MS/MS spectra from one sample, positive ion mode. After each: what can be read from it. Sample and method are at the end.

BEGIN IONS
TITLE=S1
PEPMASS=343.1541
105.034 851 C7H5O+
106.037 112
135.045 128 C8H7O2+
149.060 213 C9H9O2+
156.083 105
163.075 999 C10H11O2+
164.080 67
179.074 93
247.094 65
267.056 53
END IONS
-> Tentatively Di(propylene glycol) dibenzoate, CC(COCC(C)OC(=O)c1ccccc1)OC(=O)c1ccccc1 (C20H22O5, [M+H]+). Likely class: Benzene and substituted derivatives. RT 299 s.
Possible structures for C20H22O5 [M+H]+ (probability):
- 0.59 Di(propylene glycol) dibenzoate, CC(COCC(C)OC(=O)c1ccccc1)OC(=O)c1ccccc1
- 0.11 2-(2-benzoyloxypropoxy)propyl benzoate, CC(COC(=O)c1ccccc1)OCC(C)OC(=O)c1ccccc1
- 0.10 3-(3-benzoyloxypropoxy)propyl benzoate, O=C(OCCCOCCCOC(=O)c1ccccc1)c1ccccc1
- 0.09 2-(1-benzoyloxypropan-2-yloxy)propyl benzoate, CC(COC(=O)c1ccccc1)OC(C)COC(=O)c1ccccc1
- 0.11 none of these

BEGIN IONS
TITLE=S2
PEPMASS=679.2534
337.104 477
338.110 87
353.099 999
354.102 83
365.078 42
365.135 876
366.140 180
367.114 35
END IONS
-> Formula candidates: C40H39O10+ 0.17. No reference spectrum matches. RT 314 s.

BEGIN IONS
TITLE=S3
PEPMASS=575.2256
261.109 492 C13H18NaO4+
262.113 64
337.105 999
338.108 197
339.111 33
365.135 149
366.138 43
END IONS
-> Ion formula probably C31H36NaO9+. RT 299 s.

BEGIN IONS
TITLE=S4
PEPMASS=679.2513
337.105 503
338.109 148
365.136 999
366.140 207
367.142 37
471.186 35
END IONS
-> Formula candidates: C40H39O10+ 0.18. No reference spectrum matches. RT 290 s.

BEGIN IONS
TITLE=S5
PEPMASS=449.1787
139.056 27 C11H7+
193.123 36
215.022 33
227.128 24
233.077 33 C11H14NaO4+
333.094 163 C15H18NaO7+
334.098 57
447.201 31
447.249 55
449.178 999 C21H30NaO9+ precursor
END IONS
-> Ion formula probably C21H30NaO9+. A better scan would help confirm this. RT 304 s.

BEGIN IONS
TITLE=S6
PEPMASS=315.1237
105.034 287 C7H5O+
149.060 999 C9H9O2+
150.063 128
END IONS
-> Tentatively Diethylene glycol dibenzoate, O=C(OCCOCCOC(=O)c1ccccc1)c1ccccc1 (C18H18O5, [M+H]+). RT 322 s.
Possible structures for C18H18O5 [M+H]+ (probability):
- 0.56 Diethylene glycol dibenzoate, O=C(OCCOCCOC(=O)c1ccccc1)c1ccccc1
- 0.44 none of these

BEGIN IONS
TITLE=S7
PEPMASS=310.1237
71.014 93
100.022 67 C4H6NS+
109.066 33
116.017 342 C4H6NOS+
118.033 239 C4H8NOS+
139.113 31
149.094 32
166.956 999 C3H4O4PS+
167.958 54
168.952 49
184.967 77
195.101 32
215.022 37
END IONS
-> Ion formula probably C12H25NO4PS+. RT 300 s.
Possible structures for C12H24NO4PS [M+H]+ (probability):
- 0.13 CCCCOP(=O)(OCCCC)SC=CC(=O)NC (in silico)
- 0.87 none of these

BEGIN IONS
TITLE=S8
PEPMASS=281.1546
105.034 55 C7H5O+
105.071 33
107.049 199 C7H7O+
109.030 33
117.070 73 C9H9+
123.044 90 C7H7O2+
129.069 65 C10H9+
130.079 35
131.049 62 C9H7O+
131.085 46 C10H11+
133.065 194 C9H9O+
143.086 38
145.065 69 C10H9O+
147.079 75 C10H11O+
155.087 35
165.069 43 C13H9+
179.092 44
183.080 73 C13H11O+ (loss of C6H10O)
185.098 33
197.061 108 C13H9O2+ (loss of C6H12)
199.076 286 C13H11O2+ (loss of C6H10)
200.077 35
211.075 999 C14H11O2+ (loss of C5H10)
212.079 98
213.090 166 C14H13O2+ (loss of C5H8)
225.091 176 C15H13O2+ (loss of C4H8)
239.107 90 C16H15O2+ (loss of C3H6)
281.153 45 C19H21O2+ precursor
END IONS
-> C19H21O2+; most likely C19H20O2 as [M+H]+. No structure assigned. RT 304 s.
Possible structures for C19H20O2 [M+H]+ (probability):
- 0.46 Oc1ccc2cc1Oc1ccc(cc1)CCCC=CCC2
- 0.54 none of these

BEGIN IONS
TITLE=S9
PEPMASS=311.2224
81.072 43 C6H9+
95.047 83
95.084 74 C7H11+
97.066 53 C6H9O+
105.034 369 C7H5O+
109.102 57 C8H13+
119.083 67
121.099 48
131.086 41 C10H11+
133.060 46
135.078 38
137.096 38
149.060 999 C9H9O2+
151.108 42
163.077 41 C10H11O2+
197.013 51
209.058 46
215.025 83
217.077 46
235.086 142
309.205 57
END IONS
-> Ion formula C18H31O4+; adduct and structure open. A better scan would help confirm this. RT 297 s.

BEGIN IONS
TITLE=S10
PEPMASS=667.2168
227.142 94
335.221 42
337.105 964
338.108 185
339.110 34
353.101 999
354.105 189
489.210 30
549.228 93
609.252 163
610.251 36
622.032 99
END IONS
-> Formula candidates: C38H35O11+ 0.31. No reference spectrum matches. RT 316 s.

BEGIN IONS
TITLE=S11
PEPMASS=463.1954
105.034 23 C7H5O+
143.004 22
215.021 24 C8H7O7+
233.076 26
243.081 67
347.111 208 C16H20NaO7+
348.117 33
461.248 50
461.286 31
463.195 999 C22H32NaO9+ precursor
END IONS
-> Ion formula probably C22H32NaO9+. RT 322 s.

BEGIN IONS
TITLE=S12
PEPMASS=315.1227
105.034 333 C7H5O+
149.060 999 C9H9O2+
150.062 90
209.060 155 C14H9O2+
END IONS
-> Tentatively Diethylene glycol dibenzoate, O=C(OCCOCCOC(=O)c1ccccc1)c1ccccc1 (C18H18O5, [M+H]+). Likely class: Benzene and substituted derivatives. RT 292 s.
Possible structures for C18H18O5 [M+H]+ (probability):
- 0.52 Diethylene glycol dibenzoate, O=C(OCCOCCOC(=O)c1ccccc1)c1ccccc1
- 0.08 O=C(OCCOCCO)c1ccc(C(=O)c2ccccc2)cc1 (in silico)
- 0.40 none of these

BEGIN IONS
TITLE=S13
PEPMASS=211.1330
77.038 41 C6H5+
79.054 103 C6H7+
81.036 62
91.056 65
95.049 121 C6H7O+
105.035 999 C7H5O+
106.036 75
133.097 41
149.060 458 C9H9O2+ (loss of C3H10O)
150.063 53
END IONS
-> C12H19O3+; most likely C12H18O3 as [M+H]+. No structure assigned. RT 299 s.

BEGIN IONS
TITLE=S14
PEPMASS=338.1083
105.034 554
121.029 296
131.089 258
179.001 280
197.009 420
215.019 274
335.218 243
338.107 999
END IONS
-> Ion formula probably C18H18NaO5+. What was isolated is the M+1 isotope of that ion. RT 314 s.

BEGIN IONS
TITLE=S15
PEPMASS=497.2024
117.070 39
259.094 443
260.096 72
261.110 999
262.113 116
437.180 90 C20H30NaO9+ (loss of C2H4O2)
497.195 69 C22H34NaO11+ precursor
END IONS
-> Ion formula probably C22H34NaO11+. A better scan would help confirm this. RT 288 s.

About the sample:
Organism: Homo sapiens
Acquired on: maXis
Preparation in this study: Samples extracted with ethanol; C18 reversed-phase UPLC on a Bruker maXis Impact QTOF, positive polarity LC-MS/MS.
Clinical group: healthy late preterm infant
Material: skin swab
Method: C18 RP-UPLC maXis Impact positive mode
MassIVE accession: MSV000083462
